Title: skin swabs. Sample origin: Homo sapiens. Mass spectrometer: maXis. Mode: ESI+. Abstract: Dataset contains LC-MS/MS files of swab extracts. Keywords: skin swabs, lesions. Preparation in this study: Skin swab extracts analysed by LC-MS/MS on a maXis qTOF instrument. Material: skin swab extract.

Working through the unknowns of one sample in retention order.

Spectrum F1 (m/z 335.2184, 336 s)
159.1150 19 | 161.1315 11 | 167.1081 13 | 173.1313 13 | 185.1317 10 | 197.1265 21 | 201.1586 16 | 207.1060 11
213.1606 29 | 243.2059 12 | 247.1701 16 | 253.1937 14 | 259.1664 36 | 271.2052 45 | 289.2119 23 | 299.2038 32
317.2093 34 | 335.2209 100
Tentative composition C20H31O4+. Confidence 0.60.
Peak assignments: 335.2209 C20H31O4+ (precursor); 317.2093 C20H29O3+ (loss of H2O); 271.2052 C19H27O+ (loss of CH2O2 + H2O); 259.1664 C17H23O2+ (loss of C3H8O2); 253.1937 C19H25+ (loss of CH6O4); 247.1701 C16H23O2+ (loss of C4H8O2); 185.1317 C14H17+ (loss of C6H14O4); 173.1313 C13H17+ (loss of C7H14O4); 167.1081 C10H15O2+ (loss of C10H16O2); 161.1315 C12H17+ (loss of C8H14O4); 159.1150 C12H15+ (loss of C8H16O4)

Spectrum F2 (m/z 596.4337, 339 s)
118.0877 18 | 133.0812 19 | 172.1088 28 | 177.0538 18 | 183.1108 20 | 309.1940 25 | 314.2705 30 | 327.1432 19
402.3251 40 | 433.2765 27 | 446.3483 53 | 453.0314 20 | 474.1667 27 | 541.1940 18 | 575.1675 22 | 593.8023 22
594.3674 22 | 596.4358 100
Low-mass fragments fit 118.0877 C5H12NO2+. No formula scored well. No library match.

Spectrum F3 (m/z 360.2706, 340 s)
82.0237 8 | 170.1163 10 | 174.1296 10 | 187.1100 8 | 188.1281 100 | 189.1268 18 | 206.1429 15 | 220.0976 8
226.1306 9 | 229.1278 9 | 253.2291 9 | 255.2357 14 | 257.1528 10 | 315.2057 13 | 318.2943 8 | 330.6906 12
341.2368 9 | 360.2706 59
C19H38NO5+; most likely C19H37NO5 as [M+H]+. No structure assigned. This scan alone may not settle the call. Confidence 0.88.
Candidates for C19H37NO5 [M+H]+, with the chance of each: CCCCCCCCCC(=O)OCCCNC(=O)C(O)C(C)(C)CO (in silico), p=15%; something else, p=85%
Peak assignments: 360.2706 C19H38NO5+ (precursor); 189.1268 C13H17O+ (loss of C6H21NO4); 188.1281 C9H18NO3+ (loss of C10H20O2); 187.1100 C13H15O+ (loss of C6H23NO4); 170.1163 C9H16NO2+ (loss of C10H22O3)

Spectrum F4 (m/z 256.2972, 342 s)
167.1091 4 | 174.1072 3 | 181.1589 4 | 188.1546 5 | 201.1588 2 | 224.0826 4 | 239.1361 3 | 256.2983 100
Tentative composition C17H38N+. This scan alone may not settle the call.

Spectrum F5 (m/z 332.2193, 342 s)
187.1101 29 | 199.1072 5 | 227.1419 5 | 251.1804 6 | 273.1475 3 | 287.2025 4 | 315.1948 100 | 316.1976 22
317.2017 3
Tentatively CC(C)c1ccc2c(c1)C(=O)CC1C(C)(C(=O)O)CCCC21C (C20H26O3, [M+NH4]+). Confidence 0.57.
Candidates for C20H26O3 [M+NH4]+, with the chance of each: CC(C)c1ccc2c(c1)C(=O)CC1C(C)(C(=O)O)CCCC21C, p=57%; CC(C)c1ccc2c(c1)C(=O)CC1C(C)(OC=O)CCCC21C, p=8%; CC(C)c1cc2c(cc1O)C1(C)CCCC3(C)C(=O)OC(C2)C31, p=6%; CC(C)c1ccc2c(c1)CC(=O)C1C(C)(C(=O)O)CCCC21C, p=5%; CC(C)c1ccc2c(c1)C(=O)CC1(C)C(C(=O)O)CCCC21C, p=5%; something else, p=19%
Peak assignments: 315.1948 C20H27O3+ (loss of NH3); 251.1804 C19H23+ (loss of CH7NO3); 227.1419 C16H19O+ (loss of C4H11NO2); 187.1101 C13H15O+ (loss of C7H15NO2)

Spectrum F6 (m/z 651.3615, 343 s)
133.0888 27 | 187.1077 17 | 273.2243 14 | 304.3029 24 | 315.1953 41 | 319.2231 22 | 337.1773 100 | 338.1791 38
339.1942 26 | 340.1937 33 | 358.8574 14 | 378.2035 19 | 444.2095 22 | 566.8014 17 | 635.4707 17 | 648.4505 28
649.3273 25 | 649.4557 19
Ion formula C40H52NaO6+; adduct and structure open. This scan alone may not settle the call.

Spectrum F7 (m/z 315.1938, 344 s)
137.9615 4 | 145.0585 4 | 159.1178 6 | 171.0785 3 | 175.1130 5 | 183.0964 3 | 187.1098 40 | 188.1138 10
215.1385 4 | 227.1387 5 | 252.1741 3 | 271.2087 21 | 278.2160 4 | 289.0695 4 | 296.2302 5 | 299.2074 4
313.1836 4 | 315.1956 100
[M+H]+ of C20H26O3; a weak lead is CC(C)c1ccc2c(c1)C(=O)CC1C(C)(C(=O)O)CCCC21C or something close to it. Confidence 0.58.
Candidates for C20H26O3 [M+H]+, with the chance of each: CC(C)c1ccc2c(c1)C(=O)CC1C(C)(C(=O)O)CCCC21C, p=43%; something else, p=57%
Peak assignments: 315.1956 C20H27O3+ (precursor); 187.1098 C13H15O+ (loss of C7H12O2); 175.1130 C12H15O+ (loss of C8H12O2); 171.0785 C12H11O+ (loss of C8H16O2); 159.1178 C12H15+ (loss of C8H12O3)

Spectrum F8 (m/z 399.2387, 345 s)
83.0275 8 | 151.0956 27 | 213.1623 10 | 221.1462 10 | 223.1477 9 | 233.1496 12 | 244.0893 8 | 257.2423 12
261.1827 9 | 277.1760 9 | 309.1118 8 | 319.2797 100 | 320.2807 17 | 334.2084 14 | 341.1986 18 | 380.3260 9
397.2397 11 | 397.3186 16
Tentative composition C18H39O7S+. This scan alone may not settle the call. Much of the strong signal is not assigned to this ion.

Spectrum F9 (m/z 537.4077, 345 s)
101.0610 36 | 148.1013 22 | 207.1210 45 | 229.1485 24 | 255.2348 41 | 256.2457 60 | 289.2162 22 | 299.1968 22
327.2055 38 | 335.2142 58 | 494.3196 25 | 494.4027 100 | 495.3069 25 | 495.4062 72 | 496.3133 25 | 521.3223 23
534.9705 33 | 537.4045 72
Mass differences fit HNCO to 494.4027. No formula scored well. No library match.

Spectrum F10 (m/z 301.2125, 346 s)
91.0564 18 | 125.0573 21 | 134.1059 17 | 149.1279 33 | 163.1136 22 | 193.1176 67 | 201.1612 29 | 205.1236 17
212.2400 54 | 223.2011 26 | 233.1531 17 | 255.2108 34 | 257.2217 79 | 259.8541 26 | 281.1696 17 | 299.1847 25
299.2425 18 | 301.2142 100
Tentative composition C20H29O2+. This scan alone may not settle the call. Much of the strong signal is not assigned to this ion.

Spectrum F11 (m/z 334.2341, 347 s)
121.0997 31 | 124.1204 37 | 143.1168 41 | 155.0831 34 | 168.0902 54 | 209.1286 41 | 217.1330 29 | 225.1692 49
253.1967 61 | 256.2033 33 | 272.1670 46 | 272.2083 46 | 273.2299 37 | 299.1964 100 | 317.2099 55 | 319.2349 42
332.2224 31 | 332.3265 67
Tentative composition C20H32NO3+. This scan alone may not settle the call. Much of the strong signal is not assigned to this ion.

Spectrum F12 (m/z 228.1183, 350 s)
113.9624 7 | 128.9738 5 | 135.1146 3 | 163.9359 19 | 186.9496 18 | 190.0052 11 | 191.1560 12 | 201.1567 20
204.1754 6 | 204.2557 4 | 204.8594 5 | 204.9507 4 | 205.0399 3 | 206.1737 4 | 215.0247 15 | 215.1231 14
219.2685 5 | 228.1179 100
Tentative composition C9H19NNaO4+. Another ion of the same compound would help confirm this.

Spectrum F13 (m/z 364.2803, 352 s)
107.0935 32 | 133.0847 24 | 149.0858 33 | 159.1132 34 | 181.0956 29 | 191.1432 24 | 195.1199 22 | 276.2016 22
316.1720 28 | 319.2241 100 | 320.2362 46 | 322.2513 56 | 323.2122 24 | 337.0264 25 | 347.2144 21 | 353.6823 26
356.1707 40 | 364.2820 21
Mass differences fit C2H7N to 319.2241. No formula scored well. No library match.

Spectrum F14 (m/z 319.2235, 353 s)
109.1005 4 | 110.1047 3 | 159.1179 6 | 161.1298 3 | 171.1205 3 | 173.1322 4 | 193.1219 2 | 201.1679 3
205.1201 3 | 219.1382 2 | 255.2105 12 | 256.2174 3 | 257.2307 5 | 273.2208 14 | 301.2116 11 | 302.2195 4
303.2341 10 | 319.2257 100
Tentative composition C20H31O3+. Confidence 0.87.
Peak assignments: 319.2257 C20H31O3+ (precursor); 273.2208 C19H29O+ (loss of CH2O2); 255.2105 C19H27+ (loss of CH2O2 + H2O); 219.1382 C14H19O2+ (loss of C6H12O); 205.1201 C13H17O2+ (loss of C7H14O); 193.1219 C12H17O2+ (loss of C8H14O); 173.1322 C13H17+ (loss of C7H14O3); 159.1179 C12H15+ (loss of C8H16O3); 109.1005 C8H13+

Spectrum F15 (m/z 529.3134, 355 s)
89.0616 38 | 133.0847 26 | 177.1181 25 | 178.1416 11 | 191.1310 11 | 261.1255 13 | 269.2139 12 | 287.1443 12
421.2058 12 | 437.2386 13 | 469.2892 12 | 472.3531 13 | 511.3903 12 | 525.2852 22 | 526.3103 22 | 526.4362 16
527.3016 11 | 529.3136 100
Mass differences fit C2H4O2 to 469.2892. No formula scored well. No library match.

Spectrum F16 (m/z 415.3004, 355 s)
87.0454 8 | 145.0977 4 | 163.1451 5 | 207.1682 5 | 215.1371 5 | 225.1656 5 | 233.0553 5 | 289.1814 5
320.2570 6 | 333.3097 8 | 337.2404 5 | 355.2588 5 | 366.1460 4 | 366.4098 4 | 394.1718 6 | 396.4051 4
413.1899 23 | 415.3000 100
Low-mass fragments fit 87.0454 C4H7O2+. No formula scored well. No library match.

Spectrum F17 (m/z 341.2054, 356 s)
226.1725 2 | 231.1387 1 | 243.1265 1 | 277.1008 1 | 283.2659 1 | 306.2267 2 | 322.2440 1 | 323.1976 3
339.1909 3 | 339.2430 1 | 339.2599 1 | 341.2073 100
Ion formula C20H30NaO3+; adduct and structure open. Another ion of the same compound would help confirm this.

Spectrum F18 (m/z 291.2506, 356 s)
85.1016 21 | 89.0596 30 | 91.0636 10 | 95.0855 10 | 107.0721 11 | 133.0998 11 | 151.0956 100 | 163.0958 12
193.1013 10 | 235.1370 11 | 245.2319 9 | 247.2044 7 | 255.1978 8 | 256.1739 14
Tentative composition C16H35O4+. Confidence 0.65.
Candidates for C16H34O4 [M+H]+, with the chance of each: 2-[2-(2-decoxyethoxy)ethoxy]ethanol, CCCCCCCCCCOCCOCCOCCO, p=30%; something else, p=70%
Peak assignments: 163.0958 C7H15O4+ (loss of C9H20); 151.0956 C6H15O4+ (loss of C10H20); 133.0998 C10H13+ (loss of C6H22O4); 95.0855 C7H11+ (loss of C9H24O4); 85.1016 C6H13+

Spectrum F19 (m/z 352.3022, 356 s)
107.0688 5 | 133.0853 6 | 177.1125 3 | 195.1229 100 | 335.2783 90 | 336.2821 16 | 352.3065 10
Mass differences fit NH3 to 335.2783. Low-mass fragments fit 107.0688 C4H11O3+. No formula scored well. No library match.

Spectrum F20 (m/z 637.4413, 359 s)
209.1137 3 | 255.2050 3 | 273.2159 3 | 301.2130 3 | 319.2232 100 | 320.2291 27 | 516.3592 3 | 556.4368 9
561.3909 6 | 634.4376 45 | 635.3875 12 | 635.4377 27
Tentative composition C40H61O6+. This scan alone may not settle the call. Much of the strong signal is not assigned to this ion.

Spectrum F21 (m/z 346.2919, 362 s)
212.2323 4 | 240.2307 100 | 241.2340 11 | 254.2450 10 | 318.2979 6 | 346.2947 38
C19H40NO4+; most likely C19H39NO4 as [M+H]+. No structure assigned. Confidence 0.82.
Candidates for C19H39NO4 [M+H]+, with the chance of each: CCCCCCCCCCCCN(C=O)CCOCCOCCO (in silico), p=15%; something else, p=85%
Peak assignments: 346.2947 C19H40NO4+ (precursor); 318.2979 C18H40NO3+ (loss of CO); 254.2450 C16H32NO+ (loss of C3H8O3); 240.2307 C15H30NO+ (loss of C4H10O3)

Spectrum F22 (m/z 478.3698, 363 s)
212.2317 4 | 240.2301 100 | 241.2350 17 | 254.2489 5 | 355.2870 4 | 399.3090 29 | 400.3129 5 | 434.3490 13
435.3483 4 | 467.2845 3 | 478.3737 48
Formula candidates: C29H52NO2S+ (score 0.23, explains 66%). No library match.

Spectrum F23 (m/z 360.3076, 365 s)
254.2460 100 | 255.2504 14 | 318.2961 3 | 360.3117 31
Tentative composition C20H42NO4+. Confidence 0.76.
Peak assignments: 360.3117 C20H42NO4+ (precursor); 254.2460 C16H32NO+ (loss of C4H10O3)

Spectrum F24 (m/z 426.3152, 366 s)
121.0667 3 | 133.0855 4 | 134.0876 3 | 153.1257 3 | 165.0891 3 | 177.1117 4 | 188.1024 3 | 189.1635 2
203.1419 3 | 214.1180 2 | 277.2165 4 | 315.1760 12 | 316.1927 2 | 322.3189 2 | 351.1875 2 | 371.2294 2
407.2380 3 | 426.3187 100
Tentative composition C22H45NNaO5+. Another ion of the same compound would help confirm this.

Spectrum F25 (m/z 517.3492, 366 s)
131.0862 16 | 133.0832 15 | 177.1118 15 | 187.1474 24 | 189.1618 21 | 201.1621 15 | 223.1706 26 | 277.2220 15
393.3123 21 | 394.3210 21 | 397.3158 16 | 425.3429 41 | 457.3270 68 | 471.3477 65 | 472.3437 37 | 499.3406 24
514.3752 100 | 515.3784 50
C31H49O6+; most likely C31H48O6 as [M+H]+. No structure assigned. Confidence 0.73.
Candidates for C31H48O6 [M+H]+, with the chance of each: COC(=O)C12CCC(C)(C)CC1C1=CCC3C(C)(CC(=O)O)C(C(C)(C)C(=O)O)CCC3(C)C1(C)CC2, p=5%; C=C(C)C1CCC2(C(=O)OC)CCC3(C)C(CCC4C(C)(CC(=O)O)C(C(C)(C)C(=O)O)CCC43C)C12, p=5%; COC(=O)C(C)(C)C1CCC2(C)C(CC=C3C4CC(C)(C)CCC4(C(=O)O)CCC32C)C1(C)CC(=O)O (in silico), p=5%; phytolaccagenic acid, COC(=O)C1(C)CCC2(C(=O)O)CCC3(C)C(=CCC4C5(C)CCC(O)C(C)(CO)C5CCC43C)C2C1, p=5%; something else, p=80%
Peak assignments: 499.3406 C31H47O5+ (loss of H2O); 471.3477 C30H47O4+ (loss of CH2O2); 457.3270 C29H45O4+ (loss of C2H4O2); 425.3429 C29H45O2+ (loss of C2H4O4); 393.3123 C28H41O+ (loss of C3H8O5); 223.1706 C14H23O2+; 201.1621 C15H21+; 189.1618 C14H21+; 187.1474 C14H19+; 131.0862 C10H11+
